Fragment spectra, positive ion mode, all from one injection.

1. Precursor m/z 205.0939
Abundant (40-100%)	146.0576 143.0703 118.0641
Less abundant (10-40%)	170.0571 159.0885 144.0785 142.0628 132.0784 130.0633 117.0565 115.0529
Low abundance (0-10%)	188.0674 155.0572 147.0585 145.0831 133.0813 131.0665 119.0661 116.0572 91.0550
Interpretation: Losses from the precursor: H2O + NH3 to 170.0571, CH2O2 to 159.0885, C2H5NO2 to 130.0633. tR 47 s.

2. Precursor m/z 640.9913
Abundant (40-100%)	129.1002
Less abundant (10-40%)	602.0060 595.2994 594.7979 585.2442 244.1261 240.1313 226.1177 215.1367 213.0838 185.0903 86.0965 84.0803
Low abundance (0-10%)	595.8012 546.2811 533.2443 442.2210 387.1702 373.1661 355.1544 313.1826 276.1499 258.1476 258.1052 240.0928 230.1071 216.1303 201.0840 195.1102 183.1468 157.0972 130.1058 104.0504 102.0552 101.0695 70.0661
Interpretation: Fragments with one fitting formula: 102.0552 C4H8NO2+, 101.0695 C4H9N2O+, 86.0965 C5H12N+, 84.0803 C5H10N+, 70.0661 C4H8N+. Commonly read as 84.0803 (lysine or pipecolate immonium), though other structures fit. tR 178 s.

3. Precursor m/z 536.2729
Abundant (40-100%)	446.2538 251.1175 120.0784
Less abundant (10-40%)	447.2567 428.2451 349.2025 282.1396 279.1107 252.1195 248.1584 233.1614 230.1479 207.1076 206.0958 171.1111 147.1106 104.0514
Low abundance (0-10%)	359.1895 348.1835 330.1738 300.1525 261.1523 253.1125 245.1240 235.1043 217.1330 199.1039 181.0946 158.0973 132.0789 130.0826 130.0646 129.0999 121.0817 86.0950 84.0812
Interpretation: Fragments with one fitting formula: 147.1106 C6H15N2O2+, 86.0950 C5H12N+. tR 221 s.

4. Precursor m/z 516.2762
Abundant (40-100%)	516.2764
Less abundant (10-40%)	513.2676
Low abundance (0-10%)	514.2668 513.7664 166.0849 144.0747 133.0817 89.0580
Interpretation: Fragments with one fitting formula: 144.0747 C5H10N3O2+, 89.0580 C4H9O2+. Commonly read as 89.0580 (polyethylene glycol unit), though other structures fit. tR 229 s.

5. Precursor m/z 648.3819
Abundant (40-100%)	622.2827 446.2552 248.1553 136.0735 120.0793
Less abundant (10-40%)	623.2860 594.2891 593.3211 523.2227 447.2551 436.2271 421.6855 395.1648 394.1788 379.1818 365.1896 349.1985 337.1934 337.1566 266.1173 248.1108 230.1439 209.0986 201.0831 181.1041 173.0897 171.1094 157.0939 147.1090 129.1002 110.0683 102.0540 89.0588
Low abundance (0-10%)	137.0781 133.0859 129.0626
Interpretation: Fragments with one fitting formula: 102.0540 C4H8NO2+, 89.0588 C4H9O2+. Commonly read as 89.0588 (polyethylene glycol unit), though other structures fit. tR 245 s.

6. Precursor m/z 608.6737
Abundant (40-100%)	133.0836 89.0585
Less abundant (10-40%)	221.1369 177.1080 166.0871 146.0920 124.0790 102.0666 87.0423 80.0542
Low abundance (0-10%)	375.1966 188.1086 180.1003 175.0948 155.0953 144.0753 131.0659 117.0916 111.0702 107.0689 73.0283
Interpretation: Fragments with one fitting formula: 107.0689 C4H11O3+, 89.0585 C4H9O2+, 87.0423 C4H7O2+, 73.0283 C3H5O2+. Commonly read as 89.0585 (polyethylene glycol unit), though other structures fit. tR 261 s.

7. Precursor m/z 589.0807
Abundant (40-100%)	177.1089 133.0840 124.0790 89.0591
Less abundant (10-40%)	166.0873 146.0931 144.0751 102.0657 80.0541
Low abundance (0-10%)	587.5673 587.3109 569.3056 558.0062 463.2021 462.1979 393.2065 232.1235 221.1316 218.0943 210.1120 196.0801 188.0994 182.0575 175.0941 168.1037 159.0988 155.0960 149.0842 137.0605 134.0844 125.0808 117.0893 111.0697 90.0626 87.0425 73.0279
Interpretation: Fragments with one fitting formula: 89.0591 C4H9O2+, 87.0425 C4H7O2+, 73.0279 C3H5O2+. Commonly read as 89.0591 (polyethylene glycol unit), though other structures fit. tR 272 s.

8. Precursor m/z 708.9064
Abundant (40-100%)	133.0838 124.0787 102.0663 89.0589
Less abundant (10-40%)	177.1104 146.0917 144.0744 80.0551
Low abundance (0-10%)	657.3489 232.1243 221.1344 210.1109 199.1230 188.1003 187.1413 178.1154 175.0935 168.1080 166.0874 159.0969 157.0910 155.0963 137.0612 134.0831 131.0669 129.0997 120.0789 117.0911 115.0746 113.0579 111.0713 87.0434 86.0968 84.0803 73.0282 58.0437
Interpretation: Fragments with one fitting formula: 89.0589 C4H9O2+, 87.0434 C4H7O2+, 73.0282 C3H5O2+. Commonly read as 89.0589 (polyethylene glycol unit), though other structures fit. tR 281 s.

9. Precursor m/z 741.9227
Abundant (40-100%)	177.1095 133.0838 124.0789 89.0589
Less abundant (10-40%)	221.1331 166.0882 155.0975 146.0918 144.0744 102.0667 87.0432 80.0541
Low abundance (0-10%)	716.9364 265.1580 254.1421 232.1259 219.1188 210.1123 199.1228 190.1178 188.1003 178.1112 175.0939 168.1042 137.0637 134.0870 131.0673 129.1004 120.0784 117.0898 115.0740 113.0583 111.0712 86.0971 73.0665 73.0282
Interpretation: Fragments with one fitting formula: 89.0589 C4H9O2+, 87.0432 C4H7O2+, 73.0282 C3H5O2+. Commonly read as 89.0589 (polyethylene glycol unit), though other structures fit. tR 282 s.

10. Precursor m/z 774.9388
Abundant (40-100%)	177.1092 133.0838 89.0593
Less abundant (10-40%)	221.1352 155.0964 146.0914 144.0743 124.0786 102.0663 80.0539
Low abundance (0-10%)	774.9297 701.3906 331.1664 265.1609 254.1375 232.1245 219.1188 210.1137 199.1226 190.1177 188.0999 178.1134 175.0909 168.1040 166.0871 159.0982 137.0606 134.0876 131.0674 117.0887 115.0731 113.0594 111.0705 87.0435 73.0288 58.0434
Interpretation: Fragments with one fitting formula: 89.0593 C4H9O2+, 87.0435 C4H7O2+. Commonly read as 89.0593 (polyethylene glycol unit), though other structures fit. tR 284 s.

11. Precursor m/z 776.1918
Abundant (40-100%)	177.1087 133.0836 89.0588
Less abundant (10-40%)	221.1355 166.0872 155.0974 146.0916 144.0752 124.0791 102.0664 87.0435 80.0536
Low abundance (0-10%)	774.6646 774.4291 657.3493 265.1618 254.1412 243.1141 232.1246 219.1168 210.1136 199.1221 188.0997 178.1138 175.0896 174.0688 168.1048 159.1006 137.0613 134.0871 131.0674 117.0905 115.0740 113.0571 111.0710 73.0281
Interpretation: Fragments with one fitting formula: 89.0588 C4H9O2+, 87.0435 C4H7O2+, 73.0281 C3H5O2+. Commonly read as 89.0588 (polyethylene glycol unit), though other structures fit. tR 284 s.

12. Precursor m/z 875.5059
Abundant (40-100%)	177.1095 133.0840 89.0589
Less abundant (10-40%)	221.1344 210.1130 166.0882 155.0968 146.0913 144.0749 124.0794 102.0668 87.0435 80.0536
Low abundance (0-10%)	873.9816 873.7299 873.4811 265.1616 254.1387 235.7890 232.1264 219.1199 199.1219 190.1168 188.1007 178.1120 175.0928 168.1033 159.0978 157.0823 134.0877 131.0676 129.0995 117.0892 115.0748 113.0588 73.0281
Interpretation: Fragments with one fitting formula: 144.0749 C5H10N3O2+, 89.0589 C4H9O2+, 87.0435 C4H7O2+. Commonly read as 89.0589 (polyethylene glycol unit), though other structures fit. tR 289 s.

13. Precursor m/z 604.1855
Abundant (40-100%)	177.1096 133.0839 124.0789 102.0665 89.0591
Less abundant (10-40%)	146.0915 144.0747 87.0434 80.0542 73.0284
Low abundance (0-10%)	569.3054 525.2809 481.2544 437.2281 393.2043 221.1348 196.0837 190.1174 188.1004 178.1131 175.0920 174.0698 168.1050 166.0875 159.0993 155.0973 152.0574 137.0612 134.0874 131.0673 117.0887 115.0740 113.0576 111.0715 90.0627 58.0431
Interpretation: Fragments with one fitting formula: 144.0747 C5H10N3O2+, 89.0591 C4H9O2+, 87.0434 C4H7O2+, 73.0284 C3H5O2+. Commonly read as 89.0591 (polyethylene glycol unit), though other structures fit. tR 290 s.

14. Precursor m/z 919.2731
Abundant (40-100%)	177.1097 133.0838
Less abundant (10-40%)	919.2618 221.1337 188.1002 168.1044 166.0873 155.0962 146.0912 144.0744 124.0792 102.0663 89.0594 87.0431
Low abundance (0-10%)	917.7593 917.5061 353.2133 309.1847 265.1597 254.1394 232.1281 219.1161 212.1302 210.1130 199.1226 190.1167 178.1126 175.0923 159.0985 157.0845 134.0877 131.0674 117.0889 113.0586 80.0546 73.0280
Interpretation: Fragments with one fitting formula: 89.0594 C4H9O2+, 87.0431 C4H7O2+. Commonly read as 89.0594 (polyethylene glycol unit), though other structures fit. tR 290 s.

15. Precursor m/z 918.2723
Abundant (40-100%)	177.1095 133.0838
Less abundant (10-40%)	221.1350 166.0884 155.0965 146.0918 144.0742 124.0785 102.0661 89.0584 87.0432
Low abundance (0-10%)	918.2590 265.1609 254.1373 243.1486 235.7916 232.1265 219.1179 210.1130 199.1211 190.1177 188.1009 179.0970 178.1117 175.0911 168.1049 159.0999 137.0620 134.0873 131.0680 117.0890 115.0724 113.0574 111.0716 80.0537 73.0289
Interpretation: Fragments with one fitting formula: 89.0584 C4H9O2+, 87.0432 C4H7O2+. Commonly read as 89.0584 (polyethylene glycol unit), though other structures fit. tR 291 s.

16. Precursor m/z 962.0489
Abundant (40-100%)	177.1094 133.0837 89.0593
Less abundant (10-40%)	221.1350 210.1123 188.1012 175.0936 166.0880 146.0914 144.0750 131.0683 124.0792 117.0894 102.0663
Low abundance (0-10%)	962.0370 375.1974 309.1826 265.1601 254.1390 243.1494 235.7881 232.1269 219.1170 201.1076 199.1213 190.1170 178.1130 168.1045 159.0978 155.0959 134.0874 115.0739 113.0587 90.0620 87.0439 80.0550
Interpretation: Fragments with one fitting formula: 89.0593 C4H9O2+, 87.0439 C4H7O2+. Commonly read as 89.0593 (polyethylene glycol unit), though other structures fit. tR 292 s.

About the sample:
Sample origin: Homo sapiens
Acquired on: impact
Study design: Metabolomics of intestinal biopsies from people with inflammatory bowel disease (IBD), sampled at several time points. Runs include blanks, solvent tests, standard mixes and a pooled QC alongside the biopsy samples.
This injection: clinical group: inflammatory bowel disease; material: intestinal biopsy
Accession: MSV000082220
